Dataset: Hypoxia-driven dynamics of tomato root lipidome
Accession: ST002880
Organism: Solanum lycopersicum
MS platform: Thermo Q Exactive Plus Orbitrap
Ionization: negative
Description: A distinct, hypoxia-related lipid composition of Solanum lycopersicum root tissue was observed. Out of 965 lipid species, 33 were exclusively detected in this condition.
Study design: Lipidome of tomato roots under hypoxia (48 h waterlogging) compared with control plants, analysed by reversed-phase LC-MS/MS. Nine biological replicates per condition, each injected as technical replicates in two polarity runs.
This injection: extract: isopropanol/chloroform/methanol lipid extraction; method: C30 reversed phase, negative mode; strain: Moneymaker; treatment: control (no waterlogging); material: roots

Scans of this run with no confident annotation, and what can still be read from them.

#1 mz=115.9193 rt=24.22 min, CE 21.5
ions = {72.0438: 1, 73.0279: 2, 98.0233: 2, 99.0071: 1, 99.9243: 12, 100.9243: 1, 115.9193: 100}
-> Reads as inorganic or metal-containing ion. A better scan would help confirm this. Confidence 0.78.

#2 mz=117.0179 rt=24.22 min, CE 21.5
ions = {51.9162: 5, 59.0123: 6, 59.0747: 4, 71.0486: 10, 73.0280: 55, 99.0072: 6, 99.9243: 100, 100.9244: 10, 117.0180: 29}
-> Reads as inorganic or metal-containing ion. Confidence 0.80. The spectrum may be mixed.

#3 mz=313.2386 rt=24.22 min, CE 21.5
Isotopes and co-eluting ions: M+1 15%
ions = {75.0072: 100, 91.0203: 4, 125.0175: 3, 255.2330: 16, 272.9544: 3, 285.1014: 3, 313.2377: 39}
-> Likely formula C18H34O4 ([M-H]-, ion C18H33O4-). Some main peaks are unassigned, so the spectrum may be mixed.

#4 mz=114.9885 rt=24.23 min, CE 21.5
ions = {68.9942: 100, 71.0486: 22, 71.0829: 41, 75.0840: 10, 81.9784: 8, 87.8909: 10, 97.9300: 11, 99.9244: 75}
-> Reads as inorganic or metal-containing ion. A better scan would help confirm this. Confidence 0.78. The spectrum may be mixed.

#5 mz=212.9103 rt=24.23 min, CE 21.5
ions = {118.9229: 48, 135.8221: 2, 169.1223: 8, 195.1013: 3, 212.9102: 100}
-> Reads as inorganic or metal-containing ion. A better scan would help confirm this. Confidence 0.78.

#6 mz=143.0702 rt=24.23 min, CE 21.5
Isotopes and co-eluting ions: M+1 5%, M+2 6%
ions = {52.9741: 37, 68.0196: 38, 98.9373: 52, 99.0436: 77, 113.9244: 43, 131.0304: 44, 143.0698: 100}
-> Reads as inorganic or metal-containing ion. A better scan would help confirm this. Confidence 0.78.

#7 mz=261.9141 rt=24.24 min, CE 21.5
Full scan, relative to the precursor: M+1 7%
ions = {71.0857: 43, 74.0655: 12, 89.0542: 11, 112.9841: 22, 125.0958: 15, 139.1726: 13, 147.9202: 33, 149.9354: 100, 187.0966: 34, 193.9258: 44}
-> Reads as inorganic or metal-containing ion. Confidence 0.80.

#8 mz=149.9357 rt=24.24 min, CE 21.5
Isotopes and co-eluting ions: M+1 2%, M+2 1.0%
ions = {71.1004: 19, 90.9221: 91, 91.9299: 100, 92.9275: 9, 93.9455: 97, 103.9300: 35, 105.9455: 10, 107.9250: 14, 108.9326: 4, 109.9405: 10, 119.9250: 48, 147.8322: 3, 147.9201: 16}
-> Reads as inorganic or metal-containing ion. Confidence 0.80.

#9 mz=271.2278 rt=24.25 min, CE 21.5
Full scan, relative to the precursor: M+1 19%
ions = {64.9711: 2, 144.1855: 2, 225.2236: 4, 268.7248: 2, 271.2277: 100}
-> Tentative composition C16H31O3-.

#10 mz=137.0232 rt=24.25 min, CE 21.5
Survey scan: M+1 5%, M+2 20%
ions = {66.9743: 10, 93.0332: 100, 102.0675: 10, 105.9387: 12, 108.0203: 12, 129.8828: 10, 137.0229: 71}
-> Reads as inorganic or metal-containing ion. A better scan would help confirm this. Confidence 0.78.

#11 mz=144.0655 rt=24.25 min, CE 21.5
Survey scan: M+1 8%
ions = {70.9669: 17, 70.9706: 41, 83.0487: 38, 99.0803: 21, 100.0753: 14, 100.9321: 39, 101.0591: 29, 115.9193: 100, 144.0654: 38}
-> Reads as inorganic or metal-containing ion. Confidence 0.80.

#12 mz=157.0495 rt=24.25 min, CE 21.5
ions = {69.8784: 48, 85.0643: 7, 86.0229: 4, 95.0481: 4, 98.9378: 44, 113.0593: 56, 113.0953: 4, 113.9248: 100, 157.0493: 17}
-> Reads as inorganic or metal-containing ion. Confidence 0.80. The spectrum may be mixed.

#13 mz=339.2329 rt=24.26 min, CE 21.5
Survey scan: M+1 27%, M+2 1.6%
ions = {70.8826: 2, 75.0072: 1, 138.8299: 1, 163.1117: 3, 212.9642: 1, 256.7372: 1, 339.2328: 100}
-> Tentative composition C23H31O2-.

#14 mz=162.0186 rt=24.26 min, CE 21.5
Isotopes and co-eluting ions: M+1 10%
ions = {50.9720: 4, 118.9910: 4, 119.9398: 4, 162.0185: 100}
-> Reads as inorganic or metal-containing ion. A better scan would help confirm this. Confidence 0.78.

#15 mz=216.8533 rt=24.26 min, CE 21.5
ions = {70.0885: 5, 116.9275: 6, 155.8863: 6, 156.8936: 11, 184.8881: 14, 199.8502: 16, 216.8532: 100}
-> Reads as inorganic or metal-containing ion. Confidence 0.80.

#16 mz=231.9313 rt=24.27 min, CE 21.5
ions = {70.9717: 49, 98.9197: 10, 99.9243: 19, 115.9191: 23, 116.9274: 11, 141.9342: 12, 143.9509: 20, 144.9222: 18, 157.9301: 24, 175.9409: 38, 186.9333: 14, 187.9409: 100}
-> Reads as inorganic or metal-containing ion. Confidence 0.80.

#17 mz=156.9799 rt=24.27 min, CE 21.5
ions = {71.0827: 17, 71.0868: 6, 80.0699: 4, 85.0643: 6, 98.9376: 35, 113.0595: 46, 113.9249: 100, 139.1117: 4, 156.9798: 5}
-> Reads as inorganic or metal-containing ion. Confidence 0.80. The spectrum may be mixed.

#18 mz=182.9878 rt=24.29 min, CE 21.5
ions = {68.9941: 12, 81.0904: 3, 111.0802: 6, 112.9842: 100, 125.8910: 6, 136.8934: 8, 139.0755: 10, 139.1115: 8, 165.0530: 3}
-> Reads as inorganic or metal-containing ion. A better scan would help confirm this. Confidence 0.78. The spectrum may be mixed.

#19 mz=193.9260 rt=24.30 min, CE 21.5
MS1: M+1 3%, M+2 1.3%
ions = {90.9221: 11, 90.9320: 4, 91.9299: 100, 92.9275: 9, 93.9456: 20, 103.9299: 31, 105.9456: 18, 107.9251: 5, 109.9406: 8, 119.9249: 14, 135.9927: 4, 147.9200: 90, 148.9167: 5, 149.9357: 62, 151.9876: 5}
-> Reads as inorganic or metal-containing ion. Confidence 0.80.
